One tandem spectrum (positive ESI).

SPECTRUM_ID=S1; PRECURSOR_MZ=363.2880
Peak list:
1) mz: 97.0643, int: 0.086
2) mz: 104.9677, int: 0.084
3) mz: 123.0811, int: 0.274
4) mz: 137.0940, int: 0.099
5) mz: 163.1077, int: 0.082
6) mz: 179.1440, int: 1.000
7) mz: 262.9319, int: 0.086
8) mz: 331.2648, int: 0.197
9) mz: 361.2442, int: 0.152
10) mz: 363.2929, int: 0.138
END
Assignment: Ion formula probably C23H39O3+. Confidence 0.60. RT = 593 s.
Peak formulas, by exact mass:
  363.2929 precursor
  331.2648 C22H35O2+ (CH4O lost)
  179.1440 C12H19O+
  123.0811 C8H11O+
  97.0643 C6H9O+

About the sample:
Sample origin: Oculina patagonica
MS platform: maXis
Study design: Oculina patagonica corals and the pathogens Vibrio mediterranei and Vibrio coralliilyticus were studied alone and together, in petri-dish cultures and in coral experiments at 20 and 28 °C. Corals were uninfected, infected, or exposed to vibrios enclosed in dialysis membranes. The aim was to see how Vibrio competition changes coral metabolomes.
Material: coral tissue
Treatment: coral with the two vibrios in separate membranes
Method: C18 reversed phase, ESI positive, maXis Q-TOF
Setting: 28 °C
Project: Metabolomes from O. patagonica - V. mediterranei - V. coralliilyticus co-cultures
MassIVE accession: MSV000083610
